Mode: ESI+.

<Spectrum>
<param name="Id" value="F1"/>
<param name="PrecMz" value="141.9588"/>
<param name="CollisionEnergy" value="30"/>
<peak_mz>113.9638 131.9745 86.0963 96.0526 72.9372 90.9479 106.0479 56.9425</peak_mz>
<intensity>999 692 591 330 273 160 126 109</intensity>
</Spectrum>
Reads as inorganic or metal-containing ion. The spectrum may be mixed. Retention time: 7 s.

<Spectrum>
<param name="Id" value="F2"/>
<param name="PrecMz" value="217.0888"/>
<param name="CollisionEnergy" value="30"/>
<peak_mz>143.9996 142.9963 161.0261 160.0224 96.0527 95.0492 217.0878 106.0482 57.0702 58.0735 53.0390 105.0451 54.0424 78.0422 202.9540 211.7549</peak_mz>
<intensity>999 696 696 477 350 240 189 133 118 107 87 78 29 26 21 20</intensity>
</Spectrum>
Probably not a sample metabolite as such: magnesium adduct ion, MgC4H16N3O4Na+. Retention time: 8 s.

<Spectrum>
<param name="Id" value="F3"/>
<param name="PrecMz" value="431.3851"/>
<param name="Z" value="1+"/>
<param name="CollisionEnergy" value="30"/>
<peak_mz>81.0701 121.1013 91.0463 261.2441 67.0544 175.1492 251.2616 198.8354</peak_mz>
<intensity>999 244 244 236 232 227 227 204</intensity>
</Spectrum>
By mass alone: 121.1013 C9H13+, 81.0701 C6H9+, 67.0544 C5H7+. Formula candidates: C24H51N2O4+ (score 0.10, explains 56%). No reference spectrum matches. Retention time: 8 s.

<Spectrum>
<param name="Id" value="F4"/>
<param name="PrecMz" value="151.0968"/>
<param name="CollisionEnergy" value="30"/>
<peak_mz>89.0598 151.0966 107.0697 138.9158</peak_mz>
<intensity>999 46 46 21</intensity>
<ann>"C4H9O2+ (loss of C2H6O2)" "C6H15O4+ (precursor)" "C4H11O3+ (loss of C2H4O)" ""</ann>
</Spectrum>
C6H15O4+; most likely C6H14O4 as [M+H]+. No structure assigned. Retention time: 8 s.
Candidates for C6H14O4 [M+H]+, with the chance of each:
- Triethylene glycol, OCCOCCOCCO 0.39
- other 0.61

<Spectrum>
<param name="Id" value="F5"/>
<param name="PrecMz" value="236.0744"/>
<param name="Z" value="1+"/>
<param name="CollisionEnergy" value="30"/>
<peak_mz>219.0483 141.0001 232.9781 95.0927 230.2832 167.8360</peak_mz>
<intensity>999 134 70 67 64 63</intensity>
<ann>"C12H11O2S+ (loss of NH3)" "C6H5O2S+ (loss of C6H9N)" "" "" "" ""</ann>
</Spectrum>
Likely Diphenylsulfone, O=S(=O)(c1ccccc1)c1ccccc1 (C12H10O2S, [M+NH4]+). This scan alone may not settle the call. Retention time: 8 s.
Candidates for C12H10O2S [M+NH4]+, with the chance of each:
- Diphenylsulfone, O=S(=O)(c1ccccc1)c1ccccc1 0.89
- other 0.11

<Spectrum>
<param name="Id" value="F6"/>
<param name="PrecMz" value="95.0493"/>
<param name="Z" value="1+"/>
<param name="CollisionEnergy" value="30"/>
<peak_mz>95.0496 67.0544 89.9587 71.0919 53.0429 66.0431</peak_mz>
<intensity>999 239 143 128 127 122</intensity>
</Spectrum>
Best ion formula, uncertain: C6H7O+. Retention time: 9 s.

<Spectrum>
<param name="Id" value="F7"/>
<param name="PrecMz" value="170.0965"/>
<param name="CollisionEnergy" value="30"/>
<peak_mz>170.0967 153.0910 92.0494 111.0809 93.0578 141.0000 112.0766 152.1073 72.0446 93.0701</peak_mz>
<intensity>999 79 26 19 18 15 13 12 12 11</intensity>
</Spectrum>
The ion is C12H12N+. Retention time: 10 s.

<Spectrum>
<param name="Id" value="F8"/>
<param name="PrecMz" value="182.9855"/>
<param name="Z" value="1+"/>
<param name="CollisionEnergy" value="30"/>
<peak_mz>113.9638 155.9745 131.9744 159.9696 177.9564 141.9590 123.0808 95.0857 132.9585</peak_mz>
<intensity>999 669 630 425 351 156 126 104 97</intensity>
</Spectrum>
Probably not a sample metabolite as such: iron adduct ion, FeC5H7N2O2+. Retention time: 10 s.

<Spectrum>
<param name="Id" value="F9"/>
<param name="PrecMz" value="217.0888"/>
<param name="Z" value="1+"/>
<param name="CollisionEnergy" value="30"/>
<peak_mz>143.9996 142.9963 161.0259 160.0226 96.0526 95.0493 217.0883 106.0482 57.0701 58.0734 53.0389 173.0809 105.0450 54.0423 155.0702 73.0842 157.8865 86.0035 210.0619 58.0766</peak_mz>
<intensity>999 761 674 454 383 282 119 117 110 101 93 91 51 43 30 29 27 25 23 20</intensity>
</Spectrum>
Probably not a sample metabolite as such: magnesium adduct ion, MgC4H16N3O4Na+. Retention time: 11 s.

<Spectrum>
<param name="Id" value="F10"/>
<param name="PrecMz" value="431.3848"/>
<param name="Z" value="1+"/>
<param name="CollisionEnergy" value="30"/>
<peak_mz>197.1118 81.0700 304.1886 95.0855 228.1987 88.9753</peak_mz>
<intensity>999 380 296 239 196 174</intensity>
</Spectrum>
By mass alone: 95.0855 C7H11+, 81.0700 C6H9+. No formula scored well. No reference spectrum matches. Retention time: 11 s.

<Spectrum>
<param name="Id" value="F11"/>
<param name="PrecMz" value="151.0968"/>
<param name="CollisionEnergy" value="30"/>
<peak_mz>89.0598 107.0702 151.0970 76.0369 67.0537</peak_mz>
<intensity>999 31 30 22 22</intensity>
<ann>"C4H9O2+ (loss of C2H6O2)" "" "C6H15O4+ (precursor)" "" ""</ann>
</Spectrum>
C6H15O4+; most likely C6H14O4 as [M+H]+. No structure assigned. Retention time: 11 s.
Candidates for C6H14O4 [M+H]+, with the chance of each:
- Triethylene glycol, OCCOCCOCCO 0.39
- other 0.61

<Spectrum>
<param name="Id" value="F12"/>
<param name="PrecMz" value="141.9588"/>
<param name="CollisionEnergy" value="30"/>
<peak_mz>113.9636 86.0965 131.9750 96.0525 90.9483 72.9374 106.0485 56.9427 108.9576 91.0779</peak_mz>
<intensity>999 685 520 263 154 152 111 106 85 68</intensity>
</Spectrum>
Reads as inorganic or metal-containing ion. The spectrum may be mixed. Retention time: 11 s.

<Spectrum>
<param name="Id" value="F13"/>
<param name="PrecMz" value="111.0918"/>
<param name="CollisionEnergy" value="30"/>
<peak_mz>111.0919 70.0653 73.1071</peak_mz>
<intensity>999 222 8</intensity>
<ann>"C6H11N2+ (precursor)" "C4H8N+ (loss of C2H3N)" ""</ann>
</Spectrum>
The ion is C6H11N2+. This scan alone may not settle the call. Retention time: 12 s.

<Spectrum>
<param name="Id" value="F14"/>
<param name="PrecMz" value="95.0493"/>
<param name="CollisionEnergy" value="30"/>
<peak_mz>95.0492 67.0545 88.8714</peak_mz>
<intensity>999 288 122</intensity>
<ann>"C6H7O+ (precursor)" "C5H7+ (loss of CO)" ""</ann>
</Spectrum>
[M+H]+ of C6H6O; best candidate, uncertain: Phenol, Oc1ccccc1. This scan alone may not settle the call. Retention time: 12 s.
Candidates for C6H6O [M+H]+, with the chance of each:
- Phenol, Oc1ccccc1 0.64
- bicyclo[2.2.0]hex-5-en-2-one, O=C1CC2C=CC12 0.03
- other 0.33

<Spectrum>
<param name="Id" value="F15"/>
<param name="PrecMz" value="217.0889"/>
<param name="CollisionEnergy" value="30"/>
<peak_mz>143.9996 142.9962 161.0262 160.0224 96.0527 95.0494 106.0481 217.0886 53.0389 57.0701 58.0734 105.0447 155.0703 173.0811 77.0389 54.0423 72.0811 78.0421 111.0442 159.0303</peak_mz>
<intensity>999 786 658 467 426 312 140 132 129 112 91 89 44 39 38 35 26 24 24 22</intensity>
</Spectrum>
Probably not a sample metabolite as such: magnesium adduct ion, MgC4H16N3O4Na+. Retention time: 14 s.

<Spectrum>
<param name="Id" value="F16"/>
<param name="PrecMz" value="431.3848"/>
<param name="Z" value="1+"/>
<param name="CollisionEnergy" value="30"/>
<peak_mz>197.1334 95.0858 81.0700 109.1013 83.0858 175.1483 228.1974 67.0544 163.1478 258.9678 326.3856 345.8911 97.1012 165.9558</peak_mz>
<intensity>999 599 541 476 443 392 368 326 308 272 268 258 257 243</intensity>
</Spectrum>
By mass alone: 109.1013 C8H13+, 97.1012 C7H13+, 95.0858 C7H11+, 83.0858 C6H11+, 81.0700 C6H9+, 67.0544 C5H7+. Formula candidates: C24H51N2O4+ (score 0.50, explains 63%). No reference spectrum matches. Retention time: 14 s.

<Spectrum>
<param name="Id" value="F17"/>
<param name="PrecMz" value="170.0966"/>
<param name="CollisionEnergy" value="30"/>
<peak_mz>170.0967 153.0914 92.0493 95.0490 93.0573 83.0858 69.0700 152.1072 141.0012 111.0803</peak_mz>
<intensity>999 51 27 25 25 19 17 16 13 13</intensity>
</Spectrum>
The ion is C12H12N+. Retention time: 15 s.

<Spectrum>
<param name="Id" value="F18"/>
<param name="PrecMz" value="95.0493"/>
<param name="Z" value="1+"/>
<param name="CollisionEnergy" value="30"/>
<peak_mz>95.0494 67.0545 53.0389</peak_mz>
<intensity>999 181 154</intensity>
<ann>"C6H7O+ (precursor)" "C5H7+ (loss of CO)" "C4H5+ (loss of C2H2O)"</ann>
</Spectrum>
C6H7O+; most likely C6H6O as [M+H]+. No structure assigned. Retention time: 15 s.
Candidates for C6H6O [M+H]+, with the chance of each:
- Phenol, Oc1ccccc1 0.41
- bicyclo[2.2.0]hex-5-en-2-one, O=C1CC2C=CC12 0.04
- other 0.55

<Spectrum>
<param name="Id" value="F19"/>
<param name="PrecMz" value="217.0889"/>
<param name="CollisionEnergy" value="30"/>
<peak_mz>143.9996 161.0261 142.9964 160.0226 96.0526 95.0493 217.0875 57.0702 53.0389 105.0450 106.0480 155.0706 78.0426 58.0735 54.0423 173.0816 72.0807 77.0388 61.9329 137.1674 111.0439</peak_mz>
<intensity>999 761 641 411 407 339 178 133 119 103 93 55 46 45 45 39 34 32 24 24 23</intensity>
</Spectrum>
Probably not a sample metabolite as such: magnesium adduct ion, MgC4H16N3O4Na+. Retention time: 17 s.

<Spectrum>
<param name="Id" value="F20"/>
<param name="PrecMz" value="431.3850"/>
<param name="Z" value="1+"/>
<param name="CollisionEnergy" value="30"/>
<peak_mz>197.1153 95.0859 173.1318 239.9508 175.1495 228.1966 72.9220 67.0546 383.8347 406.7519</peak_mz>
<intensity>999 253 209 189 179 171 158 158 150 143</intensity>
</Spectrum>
By mass alone: 95.0859 C7H11+, 67.0546 C5H7+. No formula scored well. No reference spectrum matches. Retention time: 17 s.

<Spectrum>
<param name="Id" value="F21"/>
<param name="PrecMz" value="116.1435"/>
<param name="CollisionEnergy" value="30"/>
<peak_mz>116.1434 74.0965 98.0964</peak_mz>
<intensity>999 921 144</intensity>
<ann>"C7H18N+ (precursor)" "C4H12N+ (loss of C3H6)" ""</ann>
</Spectrum>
C7H18N+; most likely C7H17N as [M+H]+. No structure assigned. This scan alone may not settle the call. Retention time: 17 s.
Candidates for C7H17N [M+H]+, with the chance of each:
- CCCN(CC)CC 0.28
- N-methyl-N-propylpropan-1-amine, CCCN(C)CCC 0.11
- N-methyl-N-propan-2-ylpropan-1-amine, CCCN(C)C(C)C 0.07
- other 0.54

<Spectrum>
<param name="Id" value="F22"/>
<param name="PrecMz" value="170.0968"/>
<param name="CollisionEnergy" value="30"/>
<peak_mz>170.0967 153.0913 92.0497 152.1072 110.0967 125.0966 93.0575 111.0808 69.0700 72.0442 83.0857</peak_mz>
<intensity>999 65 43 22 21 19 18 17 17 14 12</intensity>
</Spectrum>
The ion is C12H12N+. Retention time: 18 s.

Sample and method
Species: Homo sapiens
Instrument: Thermo Q Exactive Plus Orbitrap
Study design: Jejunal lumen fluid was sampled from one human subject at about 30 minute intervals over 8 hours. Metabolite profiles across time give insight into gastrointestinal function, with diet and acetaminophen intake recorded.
This injection: material: jejunum lumen supernatant; time: time point 18; method: HILIC, positive mode; factor: Time point 18
Project: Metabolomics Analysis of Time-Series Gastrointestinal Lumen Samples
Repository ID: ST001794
